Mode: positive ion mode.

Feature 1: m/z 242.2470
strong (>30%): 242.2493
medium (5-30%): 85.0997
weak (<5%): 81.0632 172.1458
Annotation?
Ion formula probably C15H32NO+. Retention 6.9 min.

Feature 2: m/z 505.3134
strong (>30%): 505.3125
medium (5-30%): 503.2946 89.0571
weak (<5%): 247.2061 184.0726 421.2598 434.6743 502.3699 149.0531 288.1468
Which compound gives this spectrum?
Ion formula probably C27H46NaO7+. Retention 7.0 min.

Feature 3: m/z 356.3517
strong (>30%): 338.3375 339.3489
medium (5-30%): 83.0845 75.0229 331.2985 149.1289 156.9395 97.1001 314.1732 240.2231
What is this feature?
Ion formula probably C22H46NO2+. Retention 7.1 min.

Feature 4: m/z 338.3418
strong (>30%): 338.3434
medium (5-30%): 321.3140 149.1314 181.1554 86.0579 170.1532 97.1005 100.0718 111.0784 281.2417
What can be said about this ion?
[M+H]+ of FA 22:1 amide, C22H43NO. Retention 7.1 min.

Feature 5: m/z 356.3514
strong (>30%): 338.3398 [C22H44NO+ (H2O lost)] 339.3486
medium (5-30%): 95.0823 97.0988 321.3130 [C22H41O+ (H2O + NH3 lost)] 135.1112 117.0727 331.3001 332.3069 354.3217
Which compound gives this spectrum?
Likely formula C22H45NO2 ([M+H]+, ion C22H46NO2+). Retention 7.1 min.

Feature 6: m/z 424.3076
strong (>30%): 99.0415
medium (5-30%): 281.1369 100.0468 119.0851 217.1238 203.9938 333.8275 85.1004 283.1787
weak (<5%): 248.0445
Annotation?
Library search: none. No confident formula. Fragments with one fitting formula: 119.0851 C9H11+, 85.1004 C6H13+. Retention 7.3 min.

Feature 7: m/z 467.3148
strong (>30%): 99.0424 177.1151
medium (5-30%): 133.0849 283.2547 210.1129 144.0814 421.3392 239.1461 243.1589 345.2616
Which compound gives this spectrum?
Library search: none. No confident formula. Fragments with one fitting formula: 144.0814 C10H10N+. Retention 7.3 min.

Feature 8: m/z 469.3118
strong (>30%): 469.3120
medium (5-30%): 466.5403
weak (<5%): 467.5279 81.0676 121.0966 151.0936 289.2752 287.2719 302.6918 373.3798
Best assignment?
Ion formula probably C24H46NaO7+. This ion alone may not settle the call. Retention 7.5 min.

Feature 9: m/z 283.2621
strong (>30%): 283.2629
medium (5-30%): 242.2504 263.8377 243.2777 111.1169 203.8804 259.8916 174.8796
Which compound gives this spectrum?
Ion formula C18H35O2+; adduct and structure open. A better scan would help confirm this. Retention 7.5 min.

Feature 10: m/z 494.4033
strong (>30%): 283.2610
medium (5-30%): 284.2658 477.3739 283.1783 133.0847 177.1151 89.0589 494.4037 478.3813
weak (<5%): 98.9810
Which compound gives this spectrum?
Ion formula C26H56NO7+; adduct and structure open. Much of the strong signal is not assigned to this ion. Retention 7.5 min.

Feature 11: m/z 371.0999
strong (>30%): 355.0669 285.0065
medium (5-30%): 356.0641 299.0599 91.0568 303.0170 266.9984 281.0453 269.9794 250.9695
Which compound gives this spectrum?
Likely siloxane background ion. Retention 7.6 min.

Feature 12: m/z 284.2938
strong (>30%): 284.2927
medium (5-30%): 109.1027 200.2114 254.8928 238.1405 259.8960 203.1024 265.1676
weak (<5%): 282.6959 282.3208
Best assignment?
Ion formula probably C18H38NO+. Retention 7.6 min.

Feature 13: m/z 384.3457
strong (>30%): 338.3410 [C22H44NO+ (CH2O2 lost)]
medium (5-30%): 339.3392 321.3213 303.2966 97.1014 [C7H13+]
weak (<5%): 121.1001 142.1209 151.1375 337.2672 81.0301
Which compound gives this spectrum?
Ion formula C23H46NO3+; adduct and structure open. A better scan would help confirm this. Retention 7.7 min.

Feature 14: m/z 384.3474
strong (>30%): 338.3405 [C22H44NO+ (CH2O2 lost)]
medium (5-30%): 321.3132 [C22H41O+ (CH5NO2 lost)] 339.3466 303.3031 [C22H39+ (CH7NO3 lost)] 247.2367 221.2265 [C16H29+ (C7H17NO3 lost)] 254.9224
weak (<5%): 170.1675 111.0786 382.3342
Which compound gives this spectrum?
Likely formula C23H45NO3 ([M+H]+, ion C23H46NO3+). Retention 7.7 min.

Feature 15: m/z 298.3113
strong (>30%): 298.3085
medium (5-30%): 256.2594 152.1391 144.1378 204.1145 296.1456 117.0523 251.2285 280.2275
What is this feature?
Ion formula probably C19H40NO+. Retention 7.7 min.

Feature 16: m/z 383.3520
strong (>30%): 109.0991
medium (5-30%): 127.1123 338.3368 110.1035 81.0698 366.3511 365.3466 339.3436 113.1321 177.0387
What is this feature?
Ion formula C24H47O3+; adduct and structure open. A better scan would help confirm this. Much of the strong signal is not assigned to this ion. Retention 7.8 min.

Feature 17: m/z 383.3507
strong (>30%): 109.1012 [C8H13+]
medium (5-30%): 338.3416 127.1074 81.0726 381.3298 86.1002 139.1127 163.0950 383.3475 [C24H47O3+ (precursor)] 110.0992
What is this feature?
Ion formula C24H47O3+; adduct and structure open. A better scan would help confirm this. Retention 7.8 min.

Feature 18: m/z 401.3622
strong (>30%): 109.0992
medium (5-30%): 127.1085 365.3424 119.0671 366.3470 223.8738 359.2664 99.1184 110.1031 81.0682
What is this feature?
Ion formula C24H49O4+; adduct and structure open. This ion alone may not settle the call. Much of the strong signal is not assigned to this ion. Retention 7.8 min.

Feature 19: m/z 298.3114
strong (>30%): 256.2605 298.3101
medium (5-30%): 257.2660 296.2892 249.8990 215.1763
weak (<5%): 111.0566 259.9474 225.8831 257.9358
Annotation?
Ion formula C19H40NO+; adduct and structure open. A better scan would help confirm this. Much of the strong signal is not assigned to this ion. Retention 7.9 min.

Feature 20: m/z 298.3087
strong (>30%): 298.3102 [C19H40NO+ (precursor)] 256.2614 [C16H34NO+ (C3H6 lost)]
medium (5-30%): 257.2673
weak (<5%): 97.0994 203.1833 281.2291 84.0808 144.1412 251.1462 135.0825
Annotation?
Likely formula C19H39NO ([M+H]+, ion C19H40NO+). A better scan would help confirm this. Retention 7.9 min.

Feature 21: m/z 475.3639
strong (>30%): 311.2940 [C20H39O2+ (C6H12O5 lost)]
medium (5-30%): 312.2997 98.9815 473.2860 314.3032
weak (<5%): 283.2580 271.0633 440.4247 209.0990 103.0740
What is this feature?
Ion formula probably C26H51O7+. A better scan would help confirm this. Retention 8.0 min.

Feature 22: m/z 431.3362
strong (>30%): 311.2941 [C20H39O2+ (C4H8O4 lost)]
medium (5-30%): 312.2965 98.9840 227.0733 431.3421 429.3311 188.0788 204.0889 201.0939
weak (<5%): 89.0559
Annotation?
Likely formula C24H46O6 ([M+H]+, ion C24H47O6+). Retention 8.0 min.
Ranked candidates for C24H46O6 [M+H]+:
- 2-[2-(2-octadecanoyloxyethoxy)ethoxy]acetic acid, CCCCCCCCCCCCCCCCCC(=O)OCCOCCOCC(=O)O (0.48)
- Sorbitan stearate, CCCCCCCCCCCCCCCCCC(=O)OCC(O)C1OCC(O)C1O (0.05)
- not listed (0.47)

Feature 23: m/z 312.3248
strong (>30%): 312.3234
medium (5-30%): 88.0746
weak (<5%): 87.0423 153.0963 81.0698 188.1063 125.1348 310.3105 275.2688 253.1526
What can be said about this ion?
Ion formula C20H42NO+; adduct and structure open. A better scan would help confirm this. Retention 8.0 min.

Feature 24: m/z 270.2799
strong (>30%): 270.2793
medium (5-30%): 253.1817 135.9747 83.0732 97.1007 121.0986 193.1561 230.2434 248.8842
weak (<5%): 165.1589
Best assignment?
Ion formula probably C17H36NO+. A better scan would help confirm this. Retention 8.0 min.

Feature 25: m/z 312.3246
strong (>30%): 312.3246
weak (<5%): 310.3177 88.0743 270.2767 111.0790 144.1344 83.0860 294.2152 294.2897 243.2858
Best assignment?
Ion formula C20H42NO+; adduct and structure open. A better scan would help confirm this. Retention 8.0 min.

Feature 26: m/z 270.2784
strong (>30%): 270.2771 [C17H36NO+ (precursor)]
medium (5-30%): 88.0761 [C4H10NO+ (C13H26 lost)] 85.0992 112.1046 84.0800 [C5H10N+ (C12H26O lost)]
Annotation?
Likely formula C17H35NO ([M+H]+, ion C17H36NO+). Retention 8.0 min.
Ranked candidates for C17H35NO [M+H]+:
- Capsi-amide, CC(=O)NCCCCCCCCCCCCC(C)C (0.44)
- 4-tridecylmorpholine, CCCCCCCCCCCCCN1CCOCC1 (0.05)
- 3-[4-(2-ethyl-3-methylhexyl)piperidin-1-yl]propan-1-ol, CCCC(C)C(CC)CC1CCN(CCCO)CC1 (0.05)
- not listed (0.46)

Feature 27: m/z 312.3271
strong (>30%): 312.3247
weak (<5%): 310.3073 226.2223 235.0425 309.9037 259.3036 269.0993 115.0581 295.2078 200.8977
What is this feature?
Ion formula probably C20H42NO+. A better scan would help confirm this. Retention 8.0 min.

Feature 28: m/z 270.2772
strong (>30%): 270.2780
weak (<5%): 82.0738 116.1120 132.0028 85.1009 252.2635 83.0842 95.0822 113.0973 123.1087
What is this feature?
Ion formula probably C17H36NO+. A better scan would help confirm this. Retention 8.1 min.

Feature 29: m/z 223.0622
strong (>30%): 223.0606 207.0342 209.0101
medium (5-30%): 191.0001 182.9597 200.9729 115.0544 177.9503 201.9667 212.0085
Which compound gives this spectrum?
Likely siloxane background ion. A better scan would help confirm this. Retention 8.1 min.

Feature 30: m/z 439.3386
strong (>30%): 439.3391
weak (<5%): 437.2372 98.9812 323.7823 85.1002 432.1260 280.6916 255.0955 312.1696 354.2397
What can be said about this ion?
Ion formula probably C24H48NaO5+. This ion alone may not settle the call. Retention 8.1 min.

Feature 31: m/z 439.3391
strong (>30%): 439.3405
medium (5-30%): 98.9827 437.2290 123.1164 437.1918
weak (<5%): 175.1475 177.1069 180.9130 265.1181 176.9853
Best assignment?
Ion formula C24H48NaO5+; adduct and structure open. This ion alone may not settle the call. Retention 8.2 min.

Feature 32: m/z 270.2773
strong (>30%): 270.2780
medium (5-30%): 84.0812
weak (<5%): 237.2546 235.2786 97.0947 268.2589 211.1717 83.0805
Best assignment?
Ion formula probably C17H36NO+. A better scan would help confirm this. Retention 8.2 min.

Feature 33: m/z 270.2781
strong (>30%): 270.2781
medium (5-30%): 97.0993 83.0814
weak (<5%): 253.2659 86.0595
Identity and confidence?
Ion formula C17H36NO+; adduct and structure open. A better scan would help confirm this. Retention 8.2 min.

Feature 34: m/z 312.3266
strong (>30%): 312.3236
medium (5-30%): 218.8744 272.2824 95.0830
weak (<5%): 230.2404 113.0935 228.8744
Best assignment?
Ion formula probably C20H42NO+. A better scan would help confirm this. Retention 8.3 min.

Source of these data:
Organism or sample type: Homo sapiens
Instrument: maXis impact HD
Sample: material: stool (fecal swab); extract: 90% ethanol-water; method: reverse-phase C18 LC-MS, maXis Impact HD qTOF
Dataset: American Gut Phase 1 - Metabolomics
